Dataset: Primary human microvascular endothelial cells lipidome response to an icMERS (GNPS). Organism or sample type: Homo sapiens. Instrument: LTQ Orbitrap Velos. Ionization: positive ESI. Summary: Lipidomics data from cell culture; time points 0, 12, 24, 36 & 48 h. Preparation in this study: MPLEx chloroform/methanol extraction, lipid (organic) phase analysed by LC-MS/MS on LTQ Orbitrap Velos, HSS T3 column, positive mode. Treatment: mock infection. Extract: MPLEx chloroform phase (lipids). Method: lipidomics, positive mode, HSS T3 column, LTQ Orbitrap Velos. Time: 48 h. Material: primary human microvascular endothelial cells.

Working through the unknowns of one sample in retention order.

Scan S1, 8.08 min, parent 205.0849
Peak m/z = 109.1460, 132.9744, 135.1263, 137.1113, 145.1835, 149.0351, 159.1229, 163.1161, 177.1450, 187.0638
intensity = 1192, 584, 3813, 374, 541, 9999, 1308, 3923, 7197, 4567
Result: Composition C12H13O3+; not identified further. This scan alone may not settle the call. Some main peaks are unassigned, so the spectrum may be mixed.

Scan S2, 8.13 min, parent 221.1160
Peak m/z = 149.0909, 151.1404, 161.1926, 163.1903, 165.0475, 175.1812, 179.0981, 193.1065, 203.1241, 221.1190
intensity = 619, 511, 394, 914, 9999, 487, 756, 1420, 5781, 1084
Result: Tentative composition C13H17O3+. This scan alone may not settle the call. Some main peaks are unassigned, so the spectrum may be mixed.

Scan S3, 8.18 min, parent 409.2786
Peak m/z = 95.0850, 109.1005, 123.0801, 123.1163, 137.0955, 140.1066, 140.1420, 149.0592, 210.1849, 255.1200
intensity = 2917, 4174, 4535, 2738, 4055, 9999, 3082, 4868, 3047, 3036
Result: Tentative composition C21H37N4O4+. Another ion of the same compound would help confirm this. (p = 0.79)

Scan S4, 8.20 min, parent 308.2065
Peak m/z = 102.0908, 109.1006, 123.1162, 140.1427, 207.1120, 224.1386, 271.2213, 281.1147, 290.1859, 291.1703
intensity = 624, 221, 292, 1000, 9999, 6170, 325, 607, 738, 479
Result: Small ions: 140.1427 C9H18N+, 102.0908 C5H12NO+.

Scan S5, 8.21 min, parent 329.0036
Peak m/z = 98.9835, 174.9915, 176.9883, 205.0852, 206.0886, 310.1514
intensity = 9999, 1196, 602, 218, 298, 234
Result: Tentative composition C9H19Cl3O4P+. What was isolated is the M+2 isotope of that ion. (p = 0.55)

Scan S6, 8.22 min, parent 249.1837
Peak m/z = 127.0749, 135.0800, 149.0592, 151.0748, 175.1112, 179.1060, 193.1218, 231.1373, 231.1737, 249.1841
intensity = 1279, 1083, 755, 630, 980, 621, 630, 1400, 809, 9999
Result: Losses from the precursor: H2O to 231.1737, C4H8 to 193.1218. C16H25O2+; most likely C16H24O2 as [M+H]+. No structure assigned. (p = 0.93)

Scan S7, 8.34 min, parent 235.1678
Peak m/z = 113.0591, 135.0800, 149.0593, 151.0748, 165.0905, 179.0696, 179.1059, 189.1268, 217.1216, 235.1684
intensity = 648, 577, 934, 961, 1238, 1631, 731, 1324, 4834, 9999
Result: Losses from the precursor: C2H6O to 189.1268, C4H8 to 179.1059. C15H23O2+; most likely C15H22O2 as [M+H]+. No structure assigned. (p = 0.83).
Chance of each structure for C15H22O2 [M+H]+: Polygodial, CC1(C)CCCC2(C)C(C=O)C(C=O)=CCC12, p=0.06 | Acremeremophilane G, C=C(C)C1CC2(C)C(=CC1=O)CC(O)CC2C, p=0.05 | CC1(C)CCCC2(C)c3cocc3C(O)CC12, p=0.04 | 8beta-Hydroxy-3-longipinen-5-one, CC1=CC(=O)C2C3C1C2(C)C(O)CCC3(C)C, p=0.04 | other, p=0.81

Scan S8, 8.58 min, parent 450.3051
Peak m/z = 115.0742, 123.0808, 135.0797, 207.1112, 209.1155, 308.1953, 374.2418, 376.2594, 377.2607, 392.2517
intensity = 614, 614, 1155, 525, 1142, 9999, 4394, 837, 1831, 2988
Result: Unknown.

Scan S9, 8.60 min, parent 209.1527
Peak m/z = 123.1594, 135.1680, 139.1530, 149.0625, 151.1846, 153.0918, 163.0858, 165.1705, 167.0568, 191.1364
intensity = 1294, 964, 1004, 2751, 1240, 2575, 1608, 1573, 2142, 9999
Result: Losses from the precursor: C4H8 to 153.0918. Composition C13H21O2+; not identified further. This scan alone may not settle the call. Some main peaks are unassigned, so the spectrum may be mixed.

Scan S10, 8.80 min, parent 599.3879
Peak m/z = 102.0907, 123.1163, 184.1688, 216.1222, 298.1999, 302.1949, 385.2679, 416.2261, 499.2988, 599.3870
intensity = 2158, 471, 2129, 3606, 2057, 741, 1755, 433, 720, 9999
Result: Small ions: 123.1163 C9H15+. Ranked ion formulas (unconfirmed): C31H55N2O9+ (score 0.39, explains 100%).

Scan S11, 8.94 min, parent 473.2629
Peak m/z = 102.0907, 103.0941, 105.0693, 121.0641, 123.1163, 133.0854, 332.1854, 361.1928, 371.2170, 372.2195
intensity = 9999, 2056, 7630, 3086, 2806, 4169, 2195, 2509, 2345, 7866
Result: Small ions: 133.0854 C6H13O3+, 121.0641 C8H9O+, 105.0693 C8H9+. Commonly read as 133.0854 (polyethylene glycol unit), though other structures fit. Ranked ion formulas (unconfirmed): C26H37N2O6+ (score 0.20, explains 77%).

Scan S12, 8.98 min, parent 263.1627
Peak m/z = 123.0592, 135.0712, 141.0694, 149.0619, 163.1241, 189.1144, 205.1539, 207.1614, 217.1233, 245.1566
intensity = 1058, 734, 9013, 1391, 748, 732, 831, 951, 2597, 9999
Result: Tentative composition C16H23O3+.

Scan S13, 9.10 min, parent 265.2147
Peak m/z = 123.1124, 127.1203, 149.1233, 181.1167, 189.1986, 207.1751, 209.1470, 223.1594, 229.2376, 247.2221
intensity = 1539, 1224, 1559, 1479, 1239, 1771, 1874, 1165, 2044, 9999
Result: Composition C17H29O2+; not identified further. This scan alone may not settle the call. Some main peaks are unassigned, so the spectrum may be mixed.

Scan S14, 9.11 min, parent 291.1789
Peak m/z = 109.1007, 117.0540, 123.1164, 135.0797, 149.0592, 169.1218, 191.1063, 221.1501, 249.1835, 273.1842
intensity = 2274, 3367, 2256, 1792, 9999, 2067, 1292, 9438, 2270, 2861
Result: Small ions: 123.1164 C9H15+, 117.0540 C5H9O3+, 109.1007 C8H13+.

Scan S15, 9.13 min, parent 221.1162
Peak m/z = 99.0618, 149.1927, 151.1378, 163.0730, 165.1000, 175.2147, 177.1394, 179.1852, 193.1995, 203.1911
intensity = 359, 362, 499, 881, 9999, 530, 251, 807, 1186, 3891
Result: Composition C13H17O3+; not identified further. This scan alone may not settle the call. Some main peaks are unassigned, so the spectrum may be mixed.

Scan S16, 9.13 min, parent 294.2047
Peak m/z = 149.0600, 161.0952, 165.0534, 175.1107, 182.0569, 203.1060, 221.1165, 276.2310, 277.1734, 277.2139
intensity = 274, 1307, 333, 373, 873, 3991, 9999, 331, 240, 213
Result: Fragment formulas: 221.1165 C13H17O3+, 161.0952 C11H13O+. C17H28NO3+; most likely C17H24O3 as [M+NH4]+. No structure assigned. Likely class: Benzene and substituted derivatives. (p = 0.81)

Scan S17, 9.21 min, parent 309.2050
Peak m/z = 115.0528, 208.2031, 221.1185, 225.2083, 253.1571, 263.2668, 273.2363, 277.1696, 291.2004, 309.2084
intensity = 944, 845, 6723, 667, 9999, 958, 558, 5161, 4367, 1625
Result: Composition C18H29O4+; not identified further. This scan alone may not settle the call.

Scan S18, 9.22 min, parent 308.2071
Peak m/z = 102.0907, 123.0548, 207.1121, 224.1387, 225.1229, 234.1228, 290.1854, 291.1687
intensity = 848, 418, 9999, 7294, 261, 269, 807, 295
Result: Unassigned.

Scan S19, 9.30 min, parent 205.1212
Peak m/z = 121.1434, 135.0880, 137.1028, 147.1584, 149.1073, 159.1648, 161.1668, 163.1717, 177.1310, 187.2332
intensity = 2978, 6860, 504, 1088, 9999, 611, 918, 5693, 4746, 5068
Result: Composition C13H17O2+; not identified further. This scan alone may not settle the call. Some main peaks are unassigned, so the spectrum may be mixed.

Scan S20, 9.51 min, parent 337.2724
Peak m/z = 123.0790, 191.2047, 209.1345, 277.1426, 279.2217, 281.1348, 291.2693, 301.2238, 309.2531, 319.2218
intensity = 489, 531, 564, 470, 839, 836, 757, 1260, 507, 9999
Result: Composition C21H37O3+; not identified further. This scan alone may not settle the call. Some main peaks are unassigned, so the spectrum may be mixed.

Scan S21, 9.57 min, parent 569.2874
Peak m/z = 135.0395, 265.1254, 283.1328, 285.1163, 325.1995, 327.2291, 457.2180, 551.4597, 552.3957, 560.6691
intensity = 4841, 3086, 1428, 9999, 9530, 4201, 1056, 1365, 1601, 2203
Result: Tentative composition C36H41O6+. This scan alone may not settle the call. Some main peaks are unassigned, so the spectrum may be mixed.

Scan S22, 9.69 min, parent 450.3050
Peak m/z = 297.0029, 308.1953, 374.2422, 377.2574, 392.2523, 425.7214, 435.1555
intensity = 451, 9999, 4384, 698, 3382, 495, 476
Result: Unknown.

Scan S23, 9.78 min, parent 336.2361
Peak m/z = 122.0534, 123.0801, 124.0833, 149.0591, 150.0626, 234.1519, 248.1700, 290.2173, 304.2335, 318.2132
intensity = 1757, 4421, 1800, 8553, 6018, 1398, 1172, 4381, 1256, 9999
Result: Tentative composition C16H34NO6+. This spectrum alone may not be enough to confirm it.

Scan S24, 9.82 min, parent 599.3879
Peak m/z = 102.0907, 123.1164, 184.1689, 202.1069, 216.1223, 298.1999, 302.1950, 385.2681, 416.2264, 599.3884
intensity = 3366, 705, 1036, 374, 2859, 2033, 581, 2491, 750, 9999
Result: Small ions: 123.1164 C9H15+. Ranked ion formulas (unconfirmed): C31H55N2O9+ (score 0.39, explains 100%).

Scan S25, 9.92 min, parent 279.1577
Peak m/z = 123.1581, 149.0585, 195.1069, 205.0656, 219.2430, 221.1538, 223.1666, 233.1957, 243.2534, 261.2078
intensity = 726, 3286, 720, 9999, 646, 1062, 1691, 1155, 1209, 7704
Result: Main product ions: 221.1538 C14H21O2+, 149.0585 C9H9O2+. Tentative composition C16H23O4+. Some main peaks are unassigned, so the spectrum may be mixed.

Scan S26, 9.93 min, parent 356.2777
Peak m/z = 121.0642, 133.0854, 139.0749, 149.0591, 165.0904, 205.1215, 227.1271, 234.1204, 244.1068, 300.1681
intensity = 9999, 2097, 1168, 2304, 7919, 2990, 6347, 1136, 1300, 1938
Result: [M+NH4]+ of C20H34O4; a weak lead is CC(C)(C)CC(C)(C)c1ccc(OCCOCCOCCO)cc1 or something close to it. (p = 0.51).
Chance of each structure for C20H34O4 [M+NH4]+: CC(C)(C)CC(C)(C)c1ccc(OCCOCCOCCO)cc1, p=0.35 | CCCCCC(C)(C)c1ccc(OCCOCCOCCO)cc1, p=0.06 | other, p=0.59

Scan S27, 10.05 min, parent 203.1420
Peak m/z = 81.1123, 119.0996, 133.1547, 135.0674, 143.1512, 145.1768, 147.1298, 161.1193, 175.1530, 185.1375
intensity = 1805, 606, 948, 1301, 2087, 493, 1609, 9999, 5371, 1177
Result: Composition C14H19O+; not identified further. This scan alone may not settle the call. Some main peaks are unassigned, so the spectrum may be mixed.

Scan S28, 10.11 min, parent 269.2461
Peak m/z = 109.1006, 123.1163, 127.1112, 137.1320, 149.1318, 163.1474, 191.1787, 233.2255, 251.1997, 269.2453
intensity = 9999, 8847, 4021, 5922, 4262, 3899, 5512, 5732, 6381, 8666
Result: Losses from the precursor: 2 H2O to 233.2255. C17H33O2+; most likely C17H32O2 as [M+H]+. No structure assigned. (p = 0.85)

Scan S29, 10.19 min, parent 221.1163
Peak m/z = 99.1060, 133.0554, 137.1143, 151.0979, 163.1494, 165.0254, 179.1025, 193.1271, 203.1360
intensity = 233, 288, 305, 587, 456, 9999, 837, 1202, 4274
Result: Composition C13H17O3+; not identified further. This scan alone may not settle the call. Some main peaks are unassigned, so the spectrum may be mixed.

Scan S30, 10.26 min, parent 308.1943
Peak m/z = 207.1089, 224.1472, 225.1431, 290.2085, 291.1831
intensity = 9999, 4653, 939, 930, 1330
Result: Composition C16H26N3O3+; not identified further. This scan alone may not settle the call. Some main peaks are unassigned, so the spectrum may be mixed.

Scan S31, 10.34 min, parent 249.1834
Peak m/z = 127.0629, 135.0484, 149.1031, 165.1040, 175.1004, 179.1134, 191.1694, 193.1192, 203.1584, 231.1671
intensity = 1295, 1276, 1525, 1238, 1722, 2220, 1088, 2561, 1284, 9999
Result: Composition C16H25O2+; not identified further. This scan alone may not settle the call. Some main peaks are unassigned, so the spectrum may be mixed.

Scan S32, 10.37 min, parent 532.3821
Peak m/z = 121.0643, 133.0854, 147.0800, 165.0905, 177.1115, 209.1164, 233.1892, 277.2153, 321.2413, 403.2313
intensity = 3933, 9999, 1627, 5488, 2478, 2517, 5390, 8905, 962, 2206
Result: Likely CC(C)(C)CC(C)(C)c1ccc(OCCOCCOCCOCCOCCOCCOCCO)cc1 (C28H50O8, [M+NH4]+). Likely class: Benzene and substituted derivatives. (p = 0.74).
Chance of each structure for C28H50O8 [M+NH4]+: CC(C)(C)CC(C)(C)c1ccc(OCCOCCOCCOCCOCCOCCOCCO)cc1, p=0.74 | other, p=0.26

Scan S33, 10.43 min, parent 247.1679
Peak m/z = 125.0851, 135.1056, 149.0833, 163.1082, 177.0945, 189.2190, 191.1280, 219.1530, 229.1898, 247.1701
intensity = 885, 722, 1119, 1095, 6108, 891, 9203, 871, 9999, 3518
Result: Composition C16H23O2+; not identified further. This scan alone may not settle the call. Some main peaks are unassigned, so the spectrum may be mixed.

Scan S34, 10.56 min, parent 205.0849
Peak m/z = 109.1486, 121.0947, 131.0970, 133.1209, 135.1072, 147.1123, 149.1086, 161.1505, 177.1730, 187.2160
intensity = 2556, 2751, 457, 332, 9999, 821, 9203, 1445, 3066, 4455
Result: Composition C12H13O3+; not identified further. This scan alone may not settle the call. Some main peaks are unassigned, so the spectrum may be mixed.
